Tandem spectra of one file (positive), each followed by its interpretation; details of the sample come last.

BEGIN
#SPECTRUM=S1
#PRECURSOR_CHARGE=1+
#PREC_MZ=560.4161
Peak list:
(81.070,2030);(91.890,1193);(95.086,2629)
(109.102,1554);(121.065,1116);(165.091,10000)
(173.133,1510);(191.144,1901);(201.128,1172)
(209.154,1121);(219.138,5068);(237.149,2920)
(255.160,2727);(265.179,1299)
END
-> Tentative composition C30H58NO8+. It comes off at 5.3 min.
Annotated peaks: 265.179: C16H25O3+; 255.160: C14H23O4+; 237.149: C14H21O3+; 219.138: C14H19O2+; 209.154: C13H21O2+; 201.128: C14H17O+; 191.144: C13H19O+; 173.133: C13H17+; 165.091: C10H13O2+; 121.065: C8H9O+; 109.102: C8H13+; 95.086: C7H11+; 81.070: C6H9+

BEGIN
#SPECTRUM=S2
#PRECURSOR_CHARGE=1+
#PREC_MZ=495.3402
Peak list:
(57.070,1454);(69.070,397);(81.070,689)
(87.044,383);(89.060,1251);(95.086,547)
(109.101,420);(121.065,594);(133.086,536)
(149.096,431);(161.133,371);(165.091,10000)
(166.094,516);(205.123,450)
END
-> Fragments with one fitting formula: 133.086 C6H13O3+, 121.065 C8H9O+, 95.086 C7H11+, 89.060 C4H9O2+, 81.070 C6H9+, 57.070 C4H9+. No confident formula. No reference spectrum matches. It comes off at 5.3 min.

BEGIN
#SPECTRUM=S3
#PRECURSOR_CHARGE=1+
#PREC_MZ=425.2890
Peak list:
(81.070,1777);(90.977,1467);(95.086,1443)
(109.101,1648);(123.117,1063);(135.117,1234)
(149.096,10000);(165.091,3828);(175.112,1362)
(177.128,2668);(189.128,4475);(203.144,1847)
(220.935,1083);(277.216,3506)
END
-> Fragments with one fitting formula: 149.096 C10H13O+, 135.117 C10H15+, 123.117 C9H15+, 109.101 C8H13+, 95.086 C7H11+, 81.070 C6H9+. Formula candidates: C24H41O6+ 0.18. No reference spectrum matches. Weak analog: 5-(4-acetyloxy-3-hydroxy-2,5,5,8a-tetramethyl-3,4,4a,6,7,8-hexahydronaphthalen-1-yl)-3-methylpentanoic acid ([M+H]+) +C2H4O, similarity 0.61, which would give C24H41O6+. It comes off at 5.4 min.

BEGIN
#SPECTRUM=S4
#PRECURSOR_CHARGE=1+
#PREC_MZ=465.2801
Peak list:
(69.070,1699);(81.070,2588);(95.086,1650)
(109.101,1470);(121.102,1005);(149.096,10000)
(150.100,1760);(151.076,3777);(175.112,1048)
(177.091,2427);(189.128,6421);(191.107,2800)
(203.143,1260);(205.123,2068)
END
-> Fragments with one fitting formula: 149.096 C10H13O+, 121.102 C9H13+, 109.101 C8H13+, 95.086 C7H11+, 81.070 C6H9+, 69.070 C5H9+. Formula candidates: C21H41N2O9+ 0.13. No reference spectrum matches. It comes off at 5.4 min.

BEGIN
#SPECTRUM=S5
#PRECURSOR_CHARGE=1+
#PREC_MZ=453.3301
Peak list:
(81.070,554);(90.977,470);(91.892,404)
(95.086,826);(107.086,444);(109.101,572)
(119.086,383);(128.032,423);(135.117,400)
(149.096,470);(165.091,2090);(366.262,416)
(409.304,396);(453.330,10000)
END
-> Fragments with one fitting formula: 149.096 C10H13O+, 135.117 C10H15+, 119.086 C9H11+, 109.101 C8H13+, 107.086 C8H11+, 95.086 C7H11+, 81.070 C6H9+. No confident formula. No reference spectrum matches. It comes off at 5.4 min.

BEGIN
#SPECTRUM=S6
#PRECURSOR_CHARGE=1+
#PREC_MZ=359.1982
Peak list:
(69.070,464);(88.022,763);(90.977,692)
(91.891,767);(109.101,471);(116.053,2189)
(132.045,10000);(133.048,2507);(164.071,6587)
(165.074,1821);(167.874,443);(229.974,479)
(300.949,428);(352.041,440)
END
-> Ion formula C20H32KO3+; adduct and structure open. This ion alone may not settle the call. Much of the strong signal is not assigned to this ion. It comes off at 5.4 min.

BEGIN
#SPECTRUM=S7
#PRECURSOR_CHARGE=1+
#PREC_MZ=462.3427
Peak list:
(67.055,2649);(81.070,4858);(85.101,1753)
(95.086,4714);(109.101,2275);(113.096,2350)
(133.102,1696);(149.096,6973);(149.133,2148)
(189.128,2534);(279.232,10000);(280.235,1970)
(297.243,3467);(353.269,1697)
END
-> Formula candidates: C24H48NO7+ 0.51. If right, neutral C24H44O7, [M+NH4]+. If C24H48NO7+: assigned ions: 353.269 C21H37O4+, 297.243 C18H33O3+, 189.128 C13H17O+, 149.133 C11H17+, 149.096 C10H13O+, 133.102 C10H13+, 113.096 C7H13O+, 109.101 C8H13+, 95.086 C7H11+, 85.101 C6H13+, 81.070 C6H9+, 67.055 C5H7+. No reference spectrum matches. It comes off at 5.5 min.

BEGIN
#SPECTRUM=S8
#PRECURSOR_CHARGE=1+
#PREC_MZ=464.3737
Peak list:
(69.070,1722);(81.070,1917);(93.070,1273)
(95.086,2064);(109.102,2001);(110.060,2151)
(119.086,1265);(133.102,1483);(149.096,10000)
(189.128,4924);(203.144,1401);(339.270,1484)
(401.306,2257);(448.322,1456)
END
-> Tentative composition C28H50NO4+. It comes off at 5.5 min.
Annotated peaks: 401.306: C26H41O3+; 203.144: C14H19O+; 189.128: C13H17O+; 149.096: C10H13O+; 133.102: C10H13+; 119.086: C9H11+; 109.102: C8H13+; 95.086: C7H11+; 93.070: C7H9+; 81.070: C6H9+; 69.070: C5H9+

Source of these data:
Species: Homo sapiens
Acquired on: Q Exactive
Study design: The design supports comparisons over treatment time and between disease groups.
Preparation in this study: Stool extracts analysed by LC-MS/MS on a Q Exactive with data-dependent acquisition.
Time: week 2
Material: feces
Clinical group: inflammatory bowel disease
Dataset: Untargeted Metabolomics Samples UCSD
